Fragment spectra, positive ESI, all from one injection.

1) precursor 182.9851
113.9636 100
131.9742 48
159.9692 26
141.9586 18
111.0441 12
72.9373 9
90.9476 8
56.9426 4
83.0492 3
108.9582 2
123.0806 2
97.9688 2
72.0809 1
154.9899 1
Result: Likely inorganic or metal-containing ion. RT 128 s.

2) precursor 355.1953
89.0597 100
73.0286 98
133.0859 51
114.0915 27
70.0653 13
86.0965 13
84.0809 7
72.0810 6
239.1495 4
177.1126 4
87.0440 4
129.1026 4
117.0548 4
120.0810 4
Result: By mass alone: 133.0859 C6H13O3+, 114.0915 C6H12NO+, 89.0597 C4H9O2+, 86.0965 C5H12N+, 84.0809 C5H10N+, 73.0286 C3H5O2+, 72.0810 C4H10N+, 70.0653 C4H8N+. Commonly read as 133.0859 (polyethylene glycol unit), 89.0597 (polyethylene glycol unit), though other structures fit. RT 131 s.

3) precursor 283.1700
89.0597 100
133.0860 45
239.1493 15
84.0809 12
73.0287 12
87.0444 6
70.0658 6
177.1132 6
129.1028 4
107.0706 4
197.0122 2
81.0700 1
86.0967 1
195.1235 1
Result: By mass alone: 133.0860 C6H13O3+, 89.0597 C4H9O2+, 87.0444 C4H7O2+, 84.0809 C5H10N+, 73.0287 C3H5O2+, 70.0658 C4H8N+. Commonly read as 133.0860 (polyethylene glycol unit), 89.0597 (polyethylene glycol unit), though other structures fit. RT 131 s.

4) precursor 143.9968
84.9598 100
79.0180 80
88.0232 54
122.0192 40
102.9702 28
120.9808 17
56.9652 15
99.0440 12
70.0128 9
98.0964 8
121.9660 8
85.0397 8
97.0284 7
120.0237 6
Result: By mass alone: 97.0284 C5H5O2+, 79.0180 C5H3O+. RT 138 s.

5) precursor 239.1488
89.0597 100 C4H9O2+ (*CCOCCO)
133.0859 41 C6H13O3+ (*CCOCCOCCO)
73.0287 11 C3H5O2+
195.1226 8 C8H19O5+
239.1483 8 C10H23O6+ precursor
87.0442 4
177.1115 4
107.0703 3
151.0964 3
91.0542 2
119.0855 1
95.0855 1
67.0546 1
223.1165 1
Result: [M+H]+ of C10H22O6, probably pentaethylene glycol, OCCOCCOCCOCCOCCO. Class: Organooxygen compounds. RT 138 s.
Candidates for C10H22O6 [M+H]+, with the chance of each: pentaethylene glycol, OCCOCCOCCOCCOCCO, p=88%; other, p=12%

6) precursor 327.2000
89.0597 100 C4H9O2+ (*CCOCCO)
133.0859 56 C6H13O3+ (*CCOCCOCCO)
114.0914 34
73.0287 15 C3H5O2+
283.1743 14 C12H27O7+
177.1123 13 C8H17O4+ (*CCOCCOCCOCCO)
226.1441 8
87.0442 7 C4H7O2+
84.0809 7
130.0864 7
70.0655 6
243.1699 6
327.1966 2
195.1225 2
Result: [M+H]+ of C14H30O8, probably heptaethylene glycol, OCCOCCOCCOCCOCCOCCOCCO. Class: Organooxygen compounds. RT 139 s.
Candidates for C14H30O8 [M+H]+, with the chance of each: heptaethylene glycol, OCCOCCOCCOCCOCCOCCOCCO, p=72%; other, p=28%

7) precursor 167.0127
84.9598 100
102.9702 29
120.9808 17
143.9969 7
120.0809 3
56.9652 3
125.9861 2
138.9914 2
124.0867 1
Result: Likely inorganic or metal-containing ion. RT 139 s.

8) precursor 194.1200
194.1174 100 C11H16NO2+ precursor
135.0440 54 C8H7O2+
89.0597 28
58.0656 19 C3H8N+
133.0860 7
69.0702 4 C5H9+
107.0490 3 C7H7O+
87.0441 3 C4H7O2+
136.0473 2
107.0701 2
73.0287 2
170.9729 2
81.0336 1
151.0974 1
Result: Ion C11H16NO2+, likely [M+H]+ of C11H15NO2; structure open. RT 141 s.
Candidates for C11H15NO2 [M+H]+, with the chance of each: Butyl 4-aminobenzoate, CCCCOC(=O)c1ccc(N)cc1, p=20%; pentyl pyridine-4-carboxylate, CCCCCOC(=O)c1ccncc1, p=4%; other, p=76%

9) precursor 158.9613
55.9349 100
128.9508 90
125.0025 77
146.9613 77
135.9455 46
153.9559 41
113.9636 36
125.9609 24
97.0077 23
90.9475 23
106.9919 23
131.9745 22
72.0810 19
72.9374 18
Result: Likely inorganic or metal-containing ion. RT 141 s.

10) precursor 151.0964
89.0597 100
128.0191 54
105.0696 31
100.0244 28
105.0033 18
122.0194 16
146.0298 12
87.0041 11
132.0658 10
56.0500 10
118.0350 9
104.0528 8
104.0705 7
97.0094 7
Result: Ion C6H15O4+, likely [M+H]+ of C6H14O4; structure open. Much of the strong signal is not assigned to this ion. RT 143 s.

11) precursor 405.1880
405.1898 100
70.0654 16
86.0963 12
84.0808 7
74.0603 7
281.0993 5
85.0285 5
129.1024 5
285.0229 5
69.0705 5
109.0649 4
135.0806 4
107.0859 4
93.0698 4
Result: By mass alone: 135.0806 C9H11O+, 129.1024 C6H13N2O+, 109.0649 C7H9O+, 107.0859 C8H11+, 93.0698 C7H9+, 86.0963 C5H12N+, 85.0285 C4H5O2+, 84.0808 C5H10N+, 74.0603 C3H8NO+, 70.0654 C4H8N+, 69.0705 C5H9+. Commonly read as 86.0963 (leucine or isoleucine immonium), 84.0808 (lysine or pipecolate immonium), 70.0654 (proline immonium), though other structures fit. Candidate ion formulas, none certain: C17H29N2O9+ (94% of fragment height). RT 145 s.

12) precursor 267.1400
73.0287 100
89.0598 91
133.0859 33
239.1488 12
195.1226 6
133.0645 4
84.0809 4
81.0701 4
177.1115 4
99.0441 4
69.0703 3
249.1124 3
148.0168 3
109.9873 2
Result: By mass alone: 89.0598 C4H9O2+, 73.0287 C3H5O2+. Commonly read as 89.0598 (polyethylene glycol unit), though other structures fit. RT 145 s.

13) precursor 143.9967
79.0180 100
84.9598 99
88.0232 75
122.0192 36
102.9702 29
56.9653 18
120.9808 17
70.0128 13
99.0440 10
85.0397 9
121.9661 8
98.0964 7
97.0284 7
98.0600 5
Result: By mass alone: 97.0284 C5H5O2+, 79.0180 C5H3O+. RT 148 s.

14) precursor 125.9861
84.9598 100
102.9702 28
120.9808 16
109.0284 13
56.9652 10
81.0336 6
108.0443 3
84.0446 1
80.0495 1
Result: Reads as calcium adduct ion (CaC3H4NO2+). RT 148 s.

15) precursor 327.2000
89.0597 100 C4H9O2+ (*CCOCCO)
133.0860 59 C6H13O3+ (*CCOCCOCCO)
73.0288 14 C3H5O2+
283.1742 14 C12H27O7+
177.1123 9 C8H17O4+ (*CCOCCOCCOCCO)
87.0442 9 C4H7O2+
137.0968 4 C9H13O+
67.0546 3
95.0858 3
107.0701 2
119.0851 2
81.0699 2
327.2040 2 C14H31O8+ precursor
109.1009 2
Result: [M+H]+ of C14H30O8, probably heptaethylene glycol, OCCOCCOCCOCCOCCOCCOCCO. Class: Organooxygen compounds. RT 151 s.
Candidates for C14H30O8 [M+H]+, with the chance of each: heptaethylene glycol, OCCOCCOCCOCCOCCOCCOCCO, p=73%; other, p=27%

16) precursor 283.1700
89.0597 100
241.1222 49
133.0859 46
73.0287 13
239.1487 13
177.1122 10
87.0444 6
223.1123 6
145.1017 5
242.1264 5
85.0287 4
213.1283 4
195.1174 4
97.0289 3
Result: By mass alone: 145.1017 C11H13+, 133.0859 C6H13O3+, 89.0597 C4H9O2+, 87.0444 C4H7O2+, 73.0287 C3H5O2+. Commonly read as 133.0859 (polyethylene glycol unit), 89.0597 (polyethylene glycol unit), though other structures fit. RT 152 s.

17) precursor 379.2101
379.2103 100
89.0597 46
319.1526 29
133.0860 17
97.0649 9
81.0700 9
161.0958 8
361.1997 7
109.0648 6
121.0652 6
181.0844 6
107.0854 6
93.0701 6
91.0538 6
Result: Precursor loses H2O to 361.1997. By mass alone: 133.0860 C6H13O3+, 121.0652 C8H9O+, 109.0648 C7H9O+, 107.0854 C8H11+, 97.0649 C6H9O+, 93.0701 C7H9+, 91.0538 C7H7+, 89.0597 C4H9O2+, 81.0700 C6H9+. Commonly read as 133.0860 (polyethylene glycol unit), 89.0597 (polyethylene glycol unit), though other structures fit. RT 154 s.

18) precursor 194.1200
194.1175 100 C11H16NO2+ precursor
135.0440 48 C8H7O2+
89.0598 23
58.0656 15 C3H8N+
133.0857 5
107.0490 2 C7H7O+
87.0440 2
136.0476 2
73.0285 2
149.0596 1
142.9784 1
95.0493 1
105.0697 1
129.9795 1
Result: Ion C11H16NO2+, likely [M+H]+ of C11H15NO2; structure open. RT 154 s.
Candidates for C11H15NO2 [M+H]+, with the chance of each: Butyl 4-aminobenzoate, CCCCOC(=O)c1ccc(N)cc1, p=20%; pentyl pyridine-4-carboxylate, CCCCCOC(=O)c1ccncc1, p=4%; other, p=76%

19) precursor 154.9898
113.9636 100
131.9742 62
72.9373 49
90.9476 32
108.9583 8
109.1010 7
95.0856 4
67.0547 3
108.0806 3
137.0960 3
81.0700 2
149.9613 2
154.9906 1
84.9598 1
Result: Likely inorganic or metal-containing ion. RT 156 s.

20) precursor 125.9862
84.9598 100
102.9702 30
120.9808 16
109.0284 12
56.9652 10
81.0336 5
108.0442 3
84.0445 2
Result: Reads as calcium adduct ion (CaC3H4NO2+). RT 159 s.

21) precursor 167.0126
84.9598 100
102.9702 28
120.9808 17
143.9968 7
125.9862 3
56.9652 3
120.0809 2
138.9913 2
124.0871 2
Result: Likely inorganic or metal-containing ion. RT 161 s.

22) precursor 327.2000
89.0597 100 C4H9O2+ (*CCOCCO)
133.0859 64 C6H13O3+ (*CCOCCOCCO)
73.0286 18 C3H5O2+
283.1742 15 C12H27O7+
177.1121 12 C8H17O4+ (*CCOCCOCCOCCO)
87.0442 8 C4H7O2+
81.0701 3
80.9481 3
84.0812 2
240.9099 2
131.0701 2
99.9919 2
283.2007 2
291.1945 2
Result: [M+H]+ of C14H30O8, probably heptaethylene glycol, OCCOCCOCCOCCOCCOCCOCCO. Class: Organooxygen compounds. RT 162 s.
Candidates for C14H30O8 [M+H]+, with the chance of each: heptaethylene glycol, OCCOCCOCCOCCOCCOCCOCCO, p=73%; other, p=27%

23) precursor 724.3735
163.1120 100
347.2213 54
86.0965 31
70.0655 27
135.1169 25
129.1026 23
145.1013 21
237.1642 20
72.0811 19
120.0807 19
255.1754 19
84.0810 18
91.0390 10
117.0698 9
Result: Candidate ion formulas, none certain: C33H58NO16+ (95% of fragment height). Under C33H58NO16+: fragments: 347.2213 C21H31O4+, 255.1754 C18H23O+, 237.1642 C18H21+, 163.1120 C11H15O+, 145.1013 C11H13+, 135.1169 C10H15+, 117.0698 C9H9+, 91.0390 C3H7O3+. RT 162 s.

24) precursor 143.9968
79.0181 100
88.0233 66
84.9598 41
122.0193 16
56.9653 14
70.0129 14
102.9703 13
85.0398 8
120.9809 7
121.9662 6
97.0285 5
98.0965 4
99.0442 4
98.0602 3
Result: By mass alone: 79.0181 C5H3O+. RT 169 s.

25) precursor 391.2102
149.0234 100 C8H5O3+
391.2105 53 C20H32NaO6+ precursor
71.0859 17 C5H11+
57.0703 12 C4H9+
167.0341 10 C8H7O4+
109.0649 5 C7H9O+
81.0701 5 C6H9+
91.0545 4
105.0701 2
107.0492 2
135.0810 2
113.0597 2
89.0599 2
131.0857 2
Result: Best ion formula, uncertain: C20H32NaO6+. RT 170 s.

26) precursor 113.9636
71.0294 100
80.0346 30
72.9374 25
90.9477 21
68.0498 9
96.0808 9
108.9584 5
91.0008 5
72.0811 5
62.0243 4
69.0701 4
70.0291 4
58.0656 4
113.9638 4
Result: Reads as iron adduct ion (FeC2H4NO+). A better scan would help confirm this. RT 173 s.

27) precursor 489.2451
489.2461 100 C25H38NaO8+ precursor
140.0681 12
365.1579 10
305.1355 9 C15H22NaO5+
89.0598 3 C4H9O2+
73.0289 2 C3H5O2+
474.6810 2
335.8247 2
455.3371 2
258.9420 2
81.0703 1 C6H9+
236.7989 1
304.8009 1
66.9196 1
Result: Best ion formula, uncertain: C25H38NaO8+. Another ion of the same compound would help confirm this. RT 174 s.

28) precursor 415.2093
415.2103 100 C22H32NaO6+ precursor
89.0598 31
133.0859 16
373.1610 10 C19H26NaO6+
397.1985 6 C22H30NaO5+
177.1124 5
148.0046 5
398.1994 5
87.0444 3 C4H7O2+
93.0700 3 C7H9+
81.0702 3 C6H9+
91.0543 3 C7H7+
374.1653 3
79.0547 3 C6H7+
Result: Best ion formula, uncertain: C22H32NaO6+. A better scan would help confirm this. RT 175 s.

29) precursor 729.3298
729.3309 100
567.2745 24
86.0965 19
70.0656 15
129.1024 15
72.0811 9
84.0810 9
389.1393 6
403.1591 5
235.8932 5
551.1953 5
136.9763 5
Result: By mass alone: 129.1024 C6H13N2O+, 86.0965 C5H12N+, 84.0810 C5H10N+, 72.0811 C4H10N+, 70.0656 C4H8N+. Commonly read as 86.0965 (leucine or isoleucine immonium), 84.0810 (lysine or pipecolate immonium), 70.0656 (proline immonium), though other structures fit. RT 176 s.

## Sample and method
Source given for the study: environmental samples
Mass spectrometer: Q Exactive
Preparation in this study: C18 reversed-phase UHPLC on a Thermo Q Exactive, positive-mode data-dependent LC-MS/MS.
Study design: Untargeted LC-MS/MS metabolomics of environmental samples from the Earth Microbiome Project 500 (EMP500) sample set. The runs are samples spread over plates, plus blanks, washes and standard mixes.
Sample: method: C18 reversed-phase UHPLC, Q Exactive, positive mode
Study: EMP 500 Metabolomics
MassIVE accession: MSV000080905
